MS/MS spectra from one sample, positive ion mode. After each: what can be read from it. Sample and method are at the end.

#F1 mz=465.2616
311.2579 | 100 C19H35O3+,
155.0104 | 39 C3H8O5P+,
447.2499 | 13 C22H40O7P+ loss of H2O,
237.2211 | 12 C16H29O+,
83.0860 | 10 C6H11+,
97.1016 | 9 C7H13+,
69.0705 | 7 C5H9+,
98.9846 | 5 H4O4P+,
121.1013 | 5 C9H13+,
111.1172 | 4 C8H15+,
95.0860 | 4 C7H11+,
81.0706 | 4,
57.0707 | 4,
229.0473 | 4,
135.1168 | 4,
109.1014 | 3,
219.2106 | 3,
71.0862 | 2,
55.0550 | 2,
137.0000 | 2,
67.0549 | 2,
123.1168 | 2
-> Tentatively the lipid LPG 16:1 (C22H43O9P, [M+H-H2O]+). Estimated probability 0.61. Observed at 7.5 min.

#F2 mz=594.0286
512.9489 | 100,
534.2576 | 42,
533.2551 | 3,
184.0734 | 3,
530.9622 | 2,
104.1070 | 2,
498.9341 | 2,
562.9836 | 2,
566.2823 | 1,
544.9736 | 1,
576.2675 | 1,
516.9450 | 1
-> Likely inorganic or metal-containing ion. Estimated probability 0.80. Observed at 7.5 min.

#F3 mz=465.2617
311.2578 | 100 C19H35O3+,
155.0103 | 39 C3H8O5P+,
447.2501 | 13 C22H40O7P+ loss of H2O,
237.2212 | 10 C16H29O+,
83.0860 | 9 C6H11+,
97.1016 | 7 C7H13+,
69.0705 | 6 C5H9+,
121.1014 | 4 C9H13+,
98.9844 | 4,
135.1167 | 4,
57.0707 | 4,
111.1168 | 3,
219.2111 | 3,
109.1016 | 3,
81.0704 | 3,
95.0860 | 3,
229.0462 | 3,
71.0861 | 3,
137.0002 | 2,
55.0550 | 2,
211.0364 | 2,
67.0549 | 2
-> Tentatively the lipid LPG 16:1 (C22H43O9P, [M+H-H2O]+). Estimated probability 0.61. Observed at 7.5 min.

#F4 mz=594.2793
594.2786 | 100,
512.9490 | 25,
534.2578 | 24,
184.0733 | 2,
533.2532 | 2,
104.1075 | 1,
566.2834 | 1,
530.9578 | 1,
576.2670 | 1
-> Precursor loses C2H4O2 to 534.2578. Small ions: 104.1075 C5H14NO+. No confident formula. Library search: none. Observed at 7.5 min.

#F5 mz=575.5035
575.5039 | 100 C37H67O4+ (precursor),
95.0860 | 35 C7H11+,
81.0705 | 32 C6H9+,
83.0861 | 26 C6H11+,
109.1015 | 24 C8H13+,
57.0707 | 22 C4H9+,
69.0706 | 21 C5H9+,
67.0549 | 20 C5H7+,
97.1017 | 18 C7H13+,
71.0862 | 18 C5H11+,
85.1017 | 14 C6H13+,
123.1170 | 12 C9H15+,
121.1012 | 10 C9H13+,
263.2368 | 9 C18H31O+,
239.2369 | 8 C16H31O+,
111.1170 | 8 C8H15+,
55.0551 | 8 C4H7+,
135.1165 | 7 C10H15+,
93.0703 | 6 C7H9+,
133.1013 | 6 C10H13+,
107.0858 | 6 C8H11+,
137.1328 | 5 C10H17+
-> C37H67O4+; most likely C37H68O5 as [M+H-H2O]+. No structure assigned. Estimated probability 0.75. Observed at 7.5 min.

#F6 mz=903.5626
625.2647 | 100 C35H37N4O7+,
607.2542 | 55 C35H35N4O6+,
903.5516 | 44,
565.2454 | 36 C33H33N4O5+,
537.2510 | 28 C32H33N4O4+,
538.2579 | 26,
624.2576 | 20 C35H36N4O7+•,
547.2360 | 17 C33H31N4O4+,
885.5499 | 15 C55H73N4O6+ loss of H2O,
606.2433 | 12,
581.2745 | 10 C34H37N4O5+,
503.2459 | 8,
184.0732 | 8,
564.2338 | 8,
591.2614 | 6 C35H35N4O5+,
623.2453 | 6,
83.0861 | 5 C6H11+,
563.2328 | 5 C33H31N4O5+,
521.2569 | 5,
609.2734 | 4 C35H37N4O6+,
109.1014 | 4,
159.1967 | 4
-> Tentatively C=Cc1c(C)c2cc3nc(c4c5nc(cc6[nH]c(cc1[nH]2)c(C)c6CC)C(C)=C5C(=O)OC4(O)C(=O)OC)C(CCC(=O)OCC=C(C)CCCC(C)CCCC(C)CCCC(C)C)C3C or a related isomer (C55H74N4O7, [M+H]+). Class: Tetrapyrroles and derivatives. Estimated probability 0.61. Observed at 7.5 min.
Ranked candidates for C55H74N4O7 [M+H]+: C=Cc1c(C)c2cc3nc(c4c5nc(cc6[nH]c(cc1[nH]2)c(C)c6CC)C(C)=C5C(=O)OC4(O)C(=O)OC)C(CCC(=O)OCC=C(C)CCCC(C)CCCC(C)CCCC(C)C)C3C, p=61%; something else, p=39%

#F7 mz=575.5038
575.5040 | 100 C37H67O4+ (precursor),
95.0860 | 38 C7H11+,
81.0704 | 35 C6H9+,
83.0861 | 26 C6H11+,
109.1014 | 25 C8H13+,
57.0707 | 24 C4H9+,
69.0706 | 20 C5H9+,
97.1016 | 20 C7H13+,
71.0862 | 20 C5H11+,
67.0550 | 17 C5H7+,
85.1017 | 13 C6H13+,
123.1170 | 11 C9H15+,
121.1014 | 9 C9H13+,
263.2368 | 8 C18H31O+,
55.0550 | 8 C4H7+,
239.2363 | 8 C16H31O+,
111.1172 | 8 C8H15+,
135.1171 | 8 C10H15+,
137.1323 | 7 C10H17+,
93.0702 | 6 C7H9+,
133.1012 | 6 C10H13+,
107.0861 | 5 C8H11+
-> C37H67O4+; most likely C37H68O5 as [M+H-H2O]+. No structure assigned. Estimated probability 0.75. Observed at 7.6 min.

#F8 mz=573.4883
573.4888 | 100 C37H65O4+ (precursor),
313.2736 | 16 C19H37O3+,
95.0859 | 14 C7H11+,
81.0704 | 11 C6H9+,
109.1014 | 9 C8H13+,
121.1013 | 9 C9H13+,
261.2209 | 8 C18H29O+,
317.2469 | 8 C21H33O2+,
135.1168 | 7 C10H15+,
83.0861 | 6 C6H11+,
239.2365 | 6 C16H31O+,
93.0703 | 6 C7H9+,
97.1016 | 5 C7H13+,
85.1017 | 5 C6H13+,
133.1012 | 5 C10H13+,
177.0882 | 4,
107.0859 | 4 C8H11+,
149.1324 | 4 C11H17+,
147.1167 | 4 C11H15+,
243.2109 | 4 C18H27+,
123.1170 | 4 C9H15+,
555.5186 | 4
-> Tentative composition C37H65O4+. Observed at 7.6 min.

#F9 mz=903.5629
625.2645 | 100 C35H37N4O7+,
607.2542 | 54 C35H35N4O6+,
903.5594 | 41 C55H75N4O7+ (precursor),
565.2457 | 33 C33H33N4O5+,
538.2571 | 27 C29H36N3O7+,
537.2488 | 24 C32H33N4O4+,
547.2348 | 19 C33H31N4O4+,
624.2524 | 18,
885.5538 | 14 C55H73N4O6+ loss of H2O,
581.2792 | 12 C34H37N4O5+,
606.2474 | 11 C37H36NO7+,
521.2515 | 9,
503.2447 | 9,
564.2328 | 7,
597.2676 | 7,
184.0733 | 7,
609.2661 | 6,
623.2474 | 5,
591.2556 | 5,
589.2491 | 4,
593.2697 | 4,
549.2433 | 4
-> Tentatively C=Cc1c(C)c2cc3nc(c4c5nc(cc6[nH]c(cc1[nH]2)c(C)c6CC)C(C)=C5C(=O)OC4(O)C(=O)OC)C(CCC(=O)OCC=C(C)CCCC(C)CCCC(C)CCCC(C)C)C3C or a related isomer (C55H74N4O7, [M+H]+). Class: Tetrapyrroles and derivatives. Estimated probability 0.61. Observed at 7.6 min.
Ranked candidates for C55H74N4O7 [M+H]+: C=Cc1c(C)c2cc3nc(c4c5nc(cc6[nH]c(cc1[nH]2)c(C)c6CC)C(C)=C5C(=O)OC4(O)C(=O)OC)C(CCC(=O)OCC=C(C)CCCC(C)CCCC(C)CCCC(C)C)C3C, p=61%; something else, p=39%

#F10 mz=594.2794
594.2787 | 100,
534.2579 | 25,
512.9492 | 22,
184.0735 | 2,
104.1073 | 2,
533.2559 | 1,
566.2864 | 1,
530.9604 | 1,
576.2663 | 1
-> Precursor loses C2H4O2 to 534.2579. Small ions: 104.1073 C5H14NO+. No confident formula. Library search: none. Observed at 7.6 min.

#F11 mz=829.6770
487.4145 | 100,
235.2058 | 86 C16H27O+,
505.4252 | 64,
253.2161 | 51 C16H29O2+,
217.1949 | 46 C16H25+,
469.4044 | 35,
121.1014 | 33 C9H13+,
135.1169 | 32 C10H15+,
95.0860 | 29 C7H11+,
81.0705 | 20 C6H9+,
97.1017 | 18 C7H13+,
184.0739 | 16 C9H12O4+•,
739.6273 | 15 C48H83O5+ loss of H10O5,
109.1012 | 15 C8H13+,
757.6409 | 14,
523.4398 | 13,
123.1172 | 11 C9H15+,
83.0861 | 11 C6H11+,
271.2270 | 10 C16H31O3+,
111.1172 | 10 C8H15+,
451.3932 | 9 C32H51O+,
161.1322 | 9 C12H17+
-> Tentative composition C48H93O10+. Estimated probability 0.56. Observed at 7.6 min.

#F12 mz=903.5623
625.2644 | 100 C35H37N4O7+,
607.2542 | 55 C35H35N4O6+,
903.5544 | 38 C55H75N4O7+ (precursor),
565.2440 | 36 C33H33N4O5+,
538.2568 | 29 C29H36N3O7+,
537.2504 | 27 C32H33N4O4+,
624.2556 | 22,
547.2349 | 17 C33H31N4O4+,
885.5573 | 15 C55H73N4O6+ loss of H2O,
581.2750 | 13 C34H37N4O5+,
503.2446 | 12,
606.2487 | 10 C37H36NO7+,
521.2554 | 8,
184.0732 | 7,
564.2321 | 6,
591.2571 | 6,
575.2339 | 5,
623.2488 | 5 C35H35N4O7+,
597.2692 | 5 C34H37N4O6+,
593.2399 | 5 C34H33N4O6+,
533.2542 | 4,
609.2667 | 4
-> Tentatively C=Cc1c(C)c2cc3nc(c4c5nc(cc6[nH]c(cc1[nH]2)c(C)c6CC)C(C)=C5C(=O)OC4(O)C(=O)OC)C(CCC(=O)OCC=C(C)CCCC(C)CCCC(C)CCCC(C)C)C3C or a related isomer (C55H74N4O7, [M+H]+). Class: Tetrapyrroles and derivatives. Estimated probability 0.61. Observed at 7.6 min.
Ranked candidates for C55H74N4O7 [M+H]+: C=Cc1c(C)c2cc3nc(c4c5nc(cc6[nH]c(cc1[nH]2)c(C)c6CC)C(C)=C5C(=O)OC4(O)C(=O)OC)C(CCC(=O)OCC=C(C)CCCC(C)CCCC(C)CCCC(C)C)C3C, p=61%; something else, p=39%

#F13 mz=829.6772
487.4150 | 100,
235.2055 | 79 C16H27O+,
505.4248 | 56,
253.2161 | 52 C16H29O2+,
217.1951 | 46 C16H25+,
469.4043 | 39,
135.1168 | 35 C10H15+,
121.1014 | 33 C9H13+,
95.0860 | 30 C7H11+,
81.0705 | 22 C6H9+,
109.1015 | 21 C8H13+,
739.6241 | 20 C48H83O5+ loss of H10O5,
97.1015 | 18 C7H13+,
757.6349 | 16 C48H85O6+ loss of H8O4,
184.0735 | 13 C9H12O4+•,
107.0858 | 12 C8H11+,
271.2269 | 12 C16H31O3+,
149.1328 | 11 C11H17+,
83.0861 | 11 C6H11+,
523.4346 | 11 C32H59O5+,
123.1170 | 11 C9H15+,
111.1171 | 9 C8H15+
-> Tentative composition C48H93O10+. Estimated probability 0.56. Observed at 7.6 min.

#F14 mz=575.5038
575.5044 | 100 C37H67O4+ (precursor),
95.0860 | 41 C7H11+,
81.0705 | 34 C6H9+,
83.0861 | 29 C6H11+,
109.1015 | 27 C8H13+,
71.0862 | 23 C5H11+,
97.1016 | 23 C7H13+,
67.0550 | 22 C5H7+,
57.0707 | 22 C4H9+,
69.0706 | 20 C5H9+,
123.1170 | 16 C9H15+,
85.1017 | 14 C6H13+,
121.1015 | 12 C9H13+,
111.1171 | 10 C8H15+,
93.0703 | 9 C7H9+,
135.1167 | 9 C10H15+,
263.2365 | 8 C18H31O+,
55.0551 | 7 C4H7+,
107.0860 | 7 C8H11+,
239.2368 | 6 C16H31O+,
149.1325 | 5 C11H17+,
137.1324 | 5 C10H17+
-> C37H67O4+; most likely C37H68O5 as [M+H-H2O]+. No structure assigned. Estimated probability 0.75. Observed at 7.6 min.

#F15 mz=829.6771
487.4145 | 100,
235.2056 | 71 C16H27O+,
505.4251 | 54,
253.2160 | 45 C16H29O2+,
217.1951 | 38 C16H25+,
469.4034 | 37,
135.1168 | 28 C10H15+,
121.1013 | 28 C9H13+,
95.0859 | 21 C7H11+,
109.1014 | 18 C8H13+,
739.6226 | 18 C48H83O5+ loss of H10O5,
81.0704 | 18 C6H9+,
757.6333 | 17 C48H85O6+ loss of H8O4,
97.1014 | 12 C7H13+,
123.1171 | 12 C9H15+,
184.0736 | 10 C9H12O4+•,
83.0860 | 10 C6H11+,
111.1173 | 10 C8H15+,
161.1326 | 9 C12H17+,
271.2263 | 9 C16H31O3+,
69.0705 | 8 C5H9+,
451.3932 | 8 C32H51O+
-> Tentative composition C48H93O10+. Estimated probability 0.56. Observed at 7.6 min.

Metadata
Organism or sample type: Anthyllis vulneraria
Instrument: Orbitrap Fusion
Sample metadata: setting: botanical garden, adult live plants
Dataset: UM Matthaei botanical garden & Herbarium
Tags: Plant peptides
Repository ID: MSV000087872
